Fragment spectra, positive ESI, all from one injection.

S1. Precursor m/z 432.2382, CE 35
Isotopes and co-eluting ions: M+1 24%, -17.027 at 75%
m/z: 54.016 | intensity: 8
m/z: 61.986 | intensity: 7
m/z: 107.059 | intensity: 7
m/z: 107.086 | intensity: 11 | annotation: C8H11+
m/z: 112.897 | intensity: 9
m/z: 119.086 | intensity: 100 | annotation: C9H11+
m/z: 135.081 | intensity: 33 | annotation: C9H11O+
m/z: 149.974 | intensity: 9
m/z: 149.996 | intensity: 13
m/z: 150.004 | intensity: 10 | annotation: C3H4NO6+
m/z: 176.875 | intensity: 19
m/z: 268.015 | intensity: 8
m/z: 268.032 | intensity: 8
m/z: 270.070 | intensity: 9
m/z: 331.310 | intensity: 8
m/z: 355.194 | intensity: 9
Best ion formula, uncertain: C24H34NO6+. A better scan would help confirm this. Retention time: 10.2 min.

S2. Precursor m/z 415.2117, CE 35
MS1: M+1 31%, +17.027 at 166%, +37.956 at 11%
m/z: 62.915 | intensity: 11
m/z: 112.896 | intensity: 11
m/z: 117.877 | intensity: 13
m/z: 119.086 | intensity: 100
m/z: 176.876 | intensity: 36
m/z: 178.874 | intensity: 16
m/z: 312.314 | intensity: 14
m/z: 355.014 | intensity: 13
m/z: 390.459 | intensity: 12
Best ion formula, uncertain: C24H31O6+. Much of the strong signal is not assigned to this ion. Retention time: 9.0 min.

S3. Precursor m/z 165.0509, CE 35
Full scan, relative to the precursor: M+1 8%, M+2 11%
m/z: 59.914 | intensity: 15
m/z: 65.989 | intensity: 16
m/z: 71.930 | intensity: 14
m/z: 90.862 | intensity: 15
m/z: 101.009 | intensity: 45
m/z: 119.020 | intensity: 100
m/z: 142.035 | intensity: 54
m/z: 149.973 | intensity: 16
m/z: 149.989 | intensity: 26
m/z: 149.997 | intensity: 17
Likely magnesium adduct ion: MgC6H9N2O2+. Retention time: 13.2 min.

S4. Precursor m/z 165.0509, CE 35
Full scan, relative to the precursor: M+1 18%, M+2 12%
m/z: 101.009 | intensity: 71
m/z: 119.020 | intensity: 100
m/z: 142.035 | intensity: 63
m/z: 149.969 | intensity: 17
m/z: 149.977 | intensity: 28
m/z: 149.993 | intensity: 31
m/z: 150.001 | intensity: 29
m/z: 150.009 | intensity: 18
Likely magnesium adduct ion: MgC6H9N2O2+. Retention time: 15.3 min.

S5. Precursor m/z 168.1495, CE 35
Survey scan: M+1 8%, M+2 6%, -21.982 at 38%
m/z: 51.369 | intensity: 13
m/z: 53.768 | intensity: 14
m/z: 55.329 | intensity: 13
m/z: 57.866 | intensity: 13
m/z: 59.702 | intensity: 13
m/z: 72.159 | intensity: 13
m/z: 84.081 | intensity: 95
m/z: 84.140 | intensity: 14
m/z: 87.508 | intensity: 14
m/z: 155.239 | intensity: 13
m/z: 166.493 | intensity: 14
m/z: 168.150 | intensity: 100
Composition C9H18N3+; not identified further. A better scan would help confirm this. Retention time: 6.9 min.

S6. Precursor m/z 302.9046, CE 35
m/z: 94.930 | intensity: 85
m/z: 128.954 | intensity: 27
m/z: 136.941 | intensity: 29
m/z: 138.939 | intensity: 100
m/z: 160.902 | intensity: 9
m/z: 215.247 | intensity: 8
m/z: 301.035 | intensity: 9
Reads as inorganic or metal-containing ion. The spectrum may be mixed. Retention time: 7.2 min.

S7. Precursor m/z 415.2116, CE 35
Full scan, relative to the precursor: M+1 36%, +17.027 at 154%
m/z: 90.881 | intensity: 8
m/z: 119.086 | intensity: 100 | annotation: C9H11+
m/z: 149.978 | intensity: 8
m/z: 149.994 | intensity: 9
m/z: 150.002 | intensity: 10
m/z: 150.009 | intensity: 8
m/z: 160.902 | intensity: 17
m/z: 176.875 | intensity: 16
m/z: 178.874 | intensity: 9
m/z: 180.992 | intensity: 8
m/z: 187.970 | intensity: 7
m/z: 217.189 | intensity: 8
m/z: 350.891 | intensity: 8
m/z: 371.763 | intensity: 7
Best ion formula, uncertain: C24H31O6+. Retention time: 8.2 min.
Possible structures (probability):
  Schizandrin, COc1cc2c(c(OC)c1OC)-c1c(cc(OC)c(OC)c1OC)CC(C)(O)C(C)C2 as [M+H-H2O]+, p=0.21
  Dimethyldibenzylidene sorbitol, Cc1ccc(C2OC3COC(c4ccc(C)c(C)c4)OC3C(C(O)CO)O2)cc1C as [M+H]+, p=0.07
  CCc1ccc(C2OC3COC(c4ccc(CC)cc4)OC3C(C(O)CO)O2)cc1 as [M+H]+, p=0.04
  none of these, p=0.68

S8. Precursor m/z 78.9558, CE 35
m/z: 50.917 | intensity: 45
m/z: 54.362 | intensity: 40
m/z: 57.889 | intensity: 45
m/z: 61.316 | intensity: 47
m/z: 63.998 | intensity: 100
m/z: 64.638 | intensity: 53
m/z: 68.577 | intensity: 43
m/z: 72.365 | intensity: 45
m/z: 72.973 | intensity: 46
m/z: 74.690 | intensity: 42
Reads as inorganic or metal-containing ion. Retention time: 7.6 min.

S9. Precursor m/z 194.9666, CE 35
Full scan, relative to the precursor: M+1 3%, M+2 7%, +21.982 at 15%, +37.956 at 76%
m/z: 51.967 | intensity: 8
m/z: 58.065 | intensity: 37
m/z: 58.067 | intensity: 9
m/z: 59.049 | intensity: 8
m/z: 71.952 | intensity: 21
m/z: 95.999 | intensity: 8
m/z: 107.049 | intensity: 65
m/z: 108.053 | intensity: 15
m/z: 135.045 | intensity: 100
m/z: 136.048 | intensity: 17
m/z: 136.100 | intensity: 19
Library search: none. No confident formula. Retention time: 6.0 min.

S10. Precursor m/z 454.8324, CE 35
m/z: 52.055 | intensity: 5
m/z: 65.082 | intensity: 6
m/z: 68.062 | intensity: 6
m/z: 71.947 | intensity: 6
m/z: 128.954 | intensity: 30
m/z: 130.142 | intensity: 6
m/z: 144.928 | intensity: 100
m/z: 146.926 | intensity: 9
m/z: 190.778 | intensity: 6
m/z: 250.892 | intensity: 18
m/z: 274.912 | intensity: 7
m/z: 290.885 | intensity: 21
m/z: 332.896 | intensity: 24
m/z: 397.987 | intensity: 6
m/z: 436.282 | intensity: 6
Reads as inorganic or metal-containing ion. The spectrum may be mixed. Retention time: 7.2 min.

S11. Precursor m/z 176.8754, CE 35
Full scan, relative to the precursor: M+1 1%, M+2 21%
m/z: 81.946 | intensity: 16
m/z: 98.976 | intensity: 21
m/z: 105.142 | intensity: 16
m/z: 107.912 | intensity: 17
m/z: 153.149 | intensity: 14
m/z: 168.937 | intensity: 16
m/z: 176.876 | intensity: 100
Reads as inorganic or metal-containing ion. Retention time: 16.9 min.

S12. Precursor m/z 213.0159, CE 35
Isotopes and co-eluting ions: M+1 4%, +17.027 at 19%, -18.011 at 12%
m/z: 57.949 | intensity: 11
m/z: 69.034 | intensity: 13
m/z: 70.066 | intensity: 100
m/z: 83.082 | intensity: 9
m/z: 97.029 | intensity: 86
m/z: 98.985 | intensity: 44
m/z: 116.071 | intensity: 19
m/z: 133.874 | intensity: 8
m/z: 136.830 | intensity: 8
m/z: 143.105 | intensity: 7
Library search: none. No confident formula. Retention time: 6.3 min.

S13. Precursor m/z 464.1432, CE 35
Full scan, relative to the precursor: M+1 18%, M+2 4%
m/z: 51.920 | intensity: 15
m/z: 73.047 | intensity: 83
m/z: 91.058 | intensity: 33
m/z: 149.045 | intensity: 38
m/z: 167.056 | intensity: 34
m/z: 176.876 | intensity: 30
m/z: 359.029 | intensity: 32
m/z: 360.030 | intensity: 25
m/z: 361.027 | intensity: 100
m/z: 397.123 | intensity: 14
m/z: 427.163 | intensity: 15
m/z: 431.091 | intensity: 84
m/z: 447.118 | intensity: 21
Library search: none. No confident formula. Neutral losses: NH3 to 447.118. Retention time: 8.2 min.

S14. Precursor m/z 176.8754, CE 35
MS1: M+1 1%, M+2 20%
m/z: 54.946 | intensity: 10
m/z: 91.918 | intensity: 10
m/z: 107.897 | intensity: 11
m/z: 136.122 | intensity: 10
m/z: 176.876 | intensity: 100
Reads as inorganic or metal-containing ion. Retention time: 11.0 min.

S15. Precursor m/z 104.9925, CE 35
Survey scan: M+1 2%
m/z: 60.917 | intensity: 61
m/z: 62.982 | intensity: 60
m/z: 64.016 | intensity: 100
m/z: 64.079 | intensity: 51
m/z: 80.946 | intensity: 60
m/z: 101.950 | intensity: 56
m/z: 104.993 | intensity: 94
Reads as inorganic or metal-containing ion. Retention time: 7.3 min.

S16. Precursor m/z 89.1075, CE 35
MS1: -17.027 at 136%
m/z: 58.108 | intensity: 4
m/z: 69.075 | intensity: 4
m/z: 72.081 | intensity: 100 | annotation: C4H10N+
C4H13N2+; most likely C4H12N2 as [M+H]+. No structure assigned. Likely class: Organonitrogen compounds. A better scan would help confirm this. Retention time: 12.1 min.
Possible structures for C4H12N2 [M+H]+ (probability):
  Putrescine, NCCCCN, p=0.30
  1,1-Dimethylethylenediamine, CN(C)CCN, p=0.05
  none of these, p=0.65

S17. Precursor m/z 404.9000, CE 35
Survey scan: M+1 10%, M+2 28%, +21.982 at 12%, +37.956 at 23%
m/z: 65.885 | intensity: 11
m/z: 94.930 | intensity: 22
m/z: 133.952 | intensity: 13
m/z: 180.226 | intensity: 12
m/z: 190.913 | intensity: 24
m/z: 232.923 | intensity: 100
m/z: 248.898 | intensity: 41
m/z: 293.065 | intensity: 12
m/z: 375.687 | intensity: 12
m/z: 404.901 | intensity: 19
Reads as inorganic or metal-containing ion. Retention time: 6.0 min.

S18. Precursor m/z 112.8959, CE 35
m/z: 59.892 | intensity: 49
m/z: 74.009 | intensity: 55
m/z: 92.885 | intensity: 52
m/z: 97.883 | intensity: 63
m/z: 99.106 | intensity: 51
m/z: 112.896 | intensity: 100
Reads as inorganic or metal-containing ion. Retention time: 16.3 min.

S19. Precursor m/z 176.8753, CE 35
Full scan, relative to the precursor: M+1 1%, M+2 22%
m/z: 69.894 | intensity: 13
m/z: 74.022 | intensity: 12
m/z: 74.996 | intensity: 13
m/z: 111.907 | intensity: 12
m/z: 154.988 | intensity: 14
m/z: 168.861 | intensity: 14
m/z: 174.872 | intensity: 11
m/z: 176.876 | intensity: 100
Reads as inorganic or metal-containing ion. Retention time: 9.6 min.

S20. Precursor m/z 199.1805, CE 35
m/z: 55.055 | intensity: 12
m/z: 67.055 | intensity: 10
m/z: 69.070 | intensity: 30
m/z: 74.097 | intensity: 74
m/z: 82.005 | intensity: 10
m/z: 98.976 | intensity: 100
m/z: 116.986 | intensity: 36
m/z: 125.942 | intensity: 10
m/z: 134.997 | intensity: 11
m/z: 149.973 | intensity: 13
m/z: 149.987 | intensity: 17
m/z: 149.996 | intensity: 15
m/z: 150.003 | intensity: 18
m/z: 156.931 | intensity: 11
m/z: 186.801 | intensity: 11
Best ion formula, uncertain: C11H23N2O+. Much of the strong signal is not assigned to this ion. The spectrum may be mixed. Retention time: 12.9 min.

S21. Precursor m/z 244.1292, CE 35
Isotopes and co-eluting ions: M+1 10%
m/z: 57.972 | intensity: 8
m/z: 70.037 | intensity: 11
m/z: 70.066 | intensity: 100 | annotation: C4H8N+
m/z: 71.064 | intensity: 7
m/z: 82.037 | intensity: 8
m/z: 84.045 | intensity: 6 | annotation: C4H6NO+
m/z: 98.985 | intensity: 44
m/z: 110.032 | intensity: 18
m/z: 128.043 | intensity: 23
m/z: 130.050 | intensity: 18 | annotation: C5H8NO3+
m/z: 147.077 | intensity: 25 | annotation: C5H11N2O3+
m/z: 244.130 | intensity: 20 | annotation: C10H18N3O4+ (precursor)
Best ion formula, uncertain: C10H18N3O4+. Retention time: 6.4 min.
Possible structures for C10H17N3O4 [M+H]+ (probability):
  Pro-Gln, NC(=O)CCC(NC(=O)C1CCCN1)C(=O)O, p=0.20
  Pro-Gly-Ala, CC(NC(=O)CNC(=O)C1CCCN1)C(=O)O, p=0.04
  none of these, p=0.76

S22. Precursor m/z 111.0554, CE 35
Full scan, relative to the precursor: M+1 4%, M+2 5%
m/z: 81.045 | intensity: 17 | annotation: C4H5N2+
m/z: 82.053 | intensity: 100
m/z: 83.061 | intensity: 45 | annotation: C4H7N2+
m/z: 93.981 | intensity: 10
m/z: 111.056 | intensity: 85 | annotation: C5H7N2O+ (precursor)
Likely Imidazole-4-acetaldehyde, O=CCc1c[nH]cn1 (C5H6N2O, [M+H]+). Likely class: Azoles. Retention time: 6.8 min.
Possible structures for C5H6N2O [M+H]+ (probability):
  Imidazole-4-acetaldehyde, O=CCc1c[nH]cn1, p=0.82
  none of these, p=0.18

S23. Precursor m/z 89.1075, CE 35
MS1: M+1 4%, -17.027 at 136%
m/z: 72.081 | intensity: 100 | annotation: C4H10N+
C4H13N2+; most likely C4H12N2 as [M+H]+. No structure assigned. Retention time: 6.6 min.
Possible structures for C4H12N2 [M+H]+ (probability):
  Putrescine, NCCCCN, p=0.37
  1,1-Dimethylethylenediamine, CN(C)CCN, p=0.04
  N-Ethylethylenediamine, CCNCCN, p=0.04
  none of these, p=0.55

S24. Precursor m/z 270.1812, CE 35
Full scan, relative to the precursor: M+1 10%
m/z: 57.910 | intensity: 28
m/z: 70.065 | intensity: 49 | annotation: C4H8N+
m/z: 84.029 | intensity: 26
m/z: 172.097 | intensity: 40 | annotation: C8H14NO3+
m/z: 270.182 | intensity: 100 | annotation: C13H24N3O3+ (precursor)
Best ion formula, uncertain: C13H24N3O3+. A better scan would help confirm this. Retention time: 6.3 min.

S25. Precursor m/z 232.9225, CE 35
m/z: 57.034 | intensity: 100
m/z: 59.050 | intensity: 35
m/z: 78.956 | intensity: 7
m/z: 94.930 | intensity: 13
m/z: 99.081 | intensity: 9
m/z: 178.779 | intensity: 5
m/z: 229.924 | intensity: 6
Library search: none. No confident formula. The spectrum may be mixed. Retention time: 6.0 min.

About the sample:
Sample origin: Vibrio cholerae
MS platform: Thermo Fusion Orbitrap
Study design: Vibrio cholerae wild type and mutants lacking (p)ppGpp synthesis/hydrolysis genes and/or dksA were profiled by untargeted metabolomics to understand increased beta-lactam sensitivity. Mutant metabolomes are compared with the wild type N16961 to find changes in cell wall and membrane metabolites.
Method: hilic pos
Material: bacterial cells
Strain: N16961 background
Sample: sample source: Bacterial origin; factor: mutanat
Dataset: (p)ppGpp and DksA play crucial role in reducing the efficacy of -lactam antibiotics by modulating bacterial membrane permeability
